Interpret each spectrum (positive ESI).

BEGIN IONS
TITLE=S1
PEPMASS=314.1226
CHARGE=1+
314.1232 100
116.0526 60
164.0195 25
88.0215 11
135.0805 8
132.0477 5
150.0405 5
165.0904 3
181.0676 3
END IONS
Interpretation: Tentative formulas, best first: C15H24NO2S2+ (81% of fragment height). Small ions: 135.0805 C9H11O+. RT = 4.1 min

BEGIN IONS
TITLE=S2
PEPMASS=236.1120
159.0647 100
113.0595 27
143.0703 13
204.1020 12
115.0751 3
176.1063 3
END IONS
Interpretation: [M+NH4]+ of C9H14O6, probably triacetin, CC(=O)OCC(COC(C)=O)OC(C)=O. RT = 3.4 min.
Candidates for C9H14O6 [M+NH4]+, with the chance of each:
triacetin, CC(=O)OCC(COC(C)=O)OC(C)=O: 88%
none of these: 12%
Annotated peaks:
113.0595 C6H9O2+ (C3H9NO4 lost)
143.0703 C7H11O3+ (C2H7NO3 lost)
159.0647 C7H11O4+ (C2H7NO2 lost)

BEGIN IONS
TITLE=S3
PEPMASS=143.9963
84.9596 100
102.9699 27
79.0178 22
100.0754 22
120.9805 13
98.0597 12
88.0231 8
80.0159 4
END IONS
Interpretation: Likely calcium adduct ion: CaC3H6NO3+. RT = 3.6 min

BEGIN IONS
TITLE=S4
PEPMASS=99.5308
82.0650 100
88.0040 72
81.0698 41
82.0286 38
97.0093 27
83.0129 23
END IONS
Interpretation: No annotation. RT = 3.6 min

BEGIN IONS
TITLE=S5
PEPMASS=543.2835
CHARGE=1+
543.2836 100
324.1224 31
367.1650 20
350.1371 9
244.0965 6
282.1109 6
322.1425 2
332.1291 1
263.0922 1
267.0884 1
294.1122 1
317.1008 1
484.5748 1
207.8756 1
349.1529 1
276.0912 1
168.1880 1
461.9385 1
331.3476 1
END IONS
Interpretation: Tentative formulas, best first: C33H39N2O5+ (76% of fragment height). RT = 3.8 min

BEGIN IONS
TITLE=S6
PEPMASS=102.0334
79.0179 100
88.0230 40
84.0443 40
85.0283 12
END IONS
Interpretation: Tentative composition C7H4N+. This ion alone may not settle the call. Some main peaks are unassigned, so the spectrum may be mixed. RT = 3.9 min

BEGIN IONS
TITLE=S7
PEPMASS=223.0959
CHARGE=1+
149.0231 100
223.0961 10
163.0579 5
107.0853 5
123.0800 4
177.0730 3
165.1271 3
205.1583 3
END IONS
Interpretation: [M+H]+ of C12H14O4; a weak lead is Monobutyl phthalate, CCCCOC(=O)c1ccccc1C(=O)O or something close to it. Class: Benzene and substituted derivatives. RT = 3.6 min.
Candidates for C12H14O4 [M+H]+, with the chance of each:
Monobutyl phthalate, CCCCOC(=O)c1ccccc1C(=O)O: 38%
Diethyl phthalate, CCOC(=O)c1ccccc1C(=O)OCC: 11%
none of these: 51%
Annotated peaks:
107.0853 C8H11+ (C4H4O4 lost)
123.0800 C8H11O+ (C4H4O3 lost)
149.0231 C8H5O3+ (C4H10O lost)
223.0961 precursor

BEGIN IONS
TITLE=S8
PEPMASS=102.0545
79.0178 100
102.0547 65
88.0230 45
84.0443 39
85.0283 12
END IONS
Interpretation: C4H8NO2+; most likely C4H7NO2 as [M+H]+. No structure assigned. RT = 3.8 min

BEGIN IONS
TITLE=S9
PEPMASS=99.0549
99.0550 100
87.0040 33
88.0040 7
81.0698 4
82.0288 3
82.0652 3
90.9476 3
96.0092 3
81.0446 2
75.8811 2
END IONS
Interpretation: Tentative composition C4H7N2O+. RT = 3.5 min

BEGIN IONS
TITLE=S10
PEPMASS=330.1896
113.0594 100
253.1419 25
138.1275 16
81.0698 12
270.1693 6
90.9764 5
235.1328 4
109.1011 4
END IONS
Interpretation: Tentative composition C16H28NO6+. This ion alone may not settle the call. RT = 3.9 min.
Annotated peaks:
81.0698 C6H9+
109.1011 C8H13+
113.0594 C6H9O2+
138.1275 C9H16N+ (C7H12O6 lost)
235.1328 C14H19O3+ (C2H9NO3 lost)
253.1419 C14H21O4+ (C2H7NO2 lost)
270.1693 C14H24NO4+ (C2H4O2 lost)

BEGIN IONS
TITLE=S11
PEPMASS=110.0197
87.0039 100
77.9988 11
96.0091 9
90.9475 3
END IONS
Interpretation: Likely magnesium adduct ion: MgC2H4N3O+. A better scan would help confirm this. RT = 4.0 min

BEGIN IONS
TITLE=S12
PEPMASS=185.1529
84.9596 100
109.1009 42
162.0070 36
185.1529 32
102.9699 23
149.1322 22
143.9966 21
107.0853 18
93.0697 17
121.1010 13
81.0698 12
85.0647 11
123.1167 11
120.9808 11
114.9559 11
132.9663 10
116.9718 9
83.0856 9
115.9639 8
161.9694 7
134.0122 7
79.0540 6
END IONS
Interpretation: C11H21O2+; most likely C11H20O2 as [M+H]+. No structure assigned. Some main peaks are unassigned, so the spectrum may be mixed. RT = 3.5 min

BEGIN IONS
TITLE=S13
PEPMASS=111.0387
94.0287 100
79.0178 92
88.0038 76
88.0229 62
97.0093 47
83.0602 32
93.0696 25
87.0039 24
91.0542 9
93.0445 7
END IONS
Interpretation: Not annotated. RT = 3.4 min

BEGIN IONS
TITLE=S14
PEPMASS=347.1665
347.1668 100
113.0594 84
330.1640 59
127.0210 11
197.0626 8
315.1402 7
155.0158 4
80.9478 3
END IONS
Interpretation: Tentative formulas, best first: C20H27O3S+ (85% of fragment height). Small ions: 113.0594 C6H9O2+. RT = 4.0 min

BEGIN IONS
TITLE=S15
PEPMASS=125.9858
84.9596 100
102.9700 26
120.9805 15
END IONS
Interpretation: Likely calcium adduct ion: CaC3H4NO2+. RT = 3.4 min

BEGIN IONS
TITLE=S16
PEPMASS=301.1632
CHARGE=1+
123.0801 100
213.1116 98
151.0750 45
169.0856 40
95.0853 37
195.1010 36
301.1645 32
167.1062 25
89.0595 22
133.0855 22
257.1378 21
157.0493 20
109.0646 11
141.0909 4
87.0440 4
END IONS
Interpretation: Tentative composition C15H25O6+. This ion alone may not settle the call. RT = 3.6 min.
Annotated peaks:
89.0595 C4H9O2+
95.0853 C7H11+
109.0646 C7H9O+ (C8H16O5 lost)
123.0801 C8H11O+ (C7H14O5 lost)
133.0855 C6H13O3+ (C9H12O3 lost)
151.0750 C9H11O2+ (C6H14O4 lost)
157.0493 C7H9O4+ (C8H16O2 lost)
167.1062 C10H15O2+ (C5H10O4 lost)
169.0856 C9H13O3+ (C6H12O3 lost)
195.1010 C11H15O3+ (C4H10O3 lost)
213.1116 C11H17O4+ (C4H8O2 lost)
257.1378 C13H21O5+ (C2H4O lost)
301.1645 precursor

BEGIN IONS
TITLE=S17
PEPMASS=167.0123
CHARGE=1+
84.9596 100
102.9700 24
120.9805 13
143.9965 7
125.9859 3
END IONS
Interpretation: Likely inorganic or metal-containing ion. RT = 4.0 min

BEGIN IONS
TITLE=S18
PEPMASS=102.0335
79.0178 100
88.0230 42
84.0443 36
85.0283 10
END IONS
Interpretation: Tentative composition C7H4N+. This ion alone may not settle the call. Some main peaks are unassigned, so the spectrum may be mixed. RT = 3.4 min

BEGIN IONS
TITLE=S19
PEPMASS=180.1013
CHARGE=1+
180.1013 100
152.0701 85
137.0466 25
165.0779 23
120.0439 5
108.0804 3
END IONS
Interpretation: Tentatively ethyl 4-(methylamino)benzoate, CCOC(=O)c1ccc(NC)cc1 (C10H13NO2, [M+H]+). Class: Benzene and substituted derivatives. RT = 3.7 min.
Candidates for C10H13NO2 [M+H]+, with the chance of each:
ethyl 4-(methylamino)benzoate, CCOC(=O)c1ccc(NC)cc1: 54%
none of these: 46%
Annotated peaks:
120.0439 C7H6NO+ (C3H8O lost)
137.0466 C7H7NO2+•
152.0701 C8H10NO2+ (C2H4 lost)
165.0779 C9H11NO2+•
180.1013 precursor

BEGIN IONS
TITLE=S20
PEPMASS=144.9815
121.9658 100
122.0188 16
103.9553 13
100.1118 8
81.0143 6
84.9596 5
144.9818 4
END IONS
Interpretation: Likely inorganic or metal-containing ion. RT = 3.5 min

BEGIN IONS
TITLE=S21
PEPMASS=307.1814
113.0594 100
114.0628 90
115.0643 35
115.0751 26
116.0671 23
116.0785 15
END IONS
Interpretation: Unassigned. RT = 4.0 min

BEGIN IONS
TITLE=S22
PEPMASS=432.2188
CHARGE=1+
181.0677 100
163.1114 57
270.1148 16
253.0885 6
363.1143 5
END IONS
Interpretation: C24H34NO4S+; most likely C24H33NO4S as [M+H]+. No structure assigned. RT = 3.9 min.
Annotated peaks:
163.1114 C11H15O+
181.0677 C10H13OS+
253.0885 C13H17O3S+ (C11H17NO lost)
270.1148 C13H20NO3S+ (C11H14O lost)

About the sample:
Organism or sample type: Homo sapiens
MS platform: Q Exactive
Method: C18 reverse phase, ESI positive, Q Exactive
Material: tooth powder
Clinical group: no disease reported
Extract: methanol-water (1:1)
Study: phase2 1000 teeth
Repository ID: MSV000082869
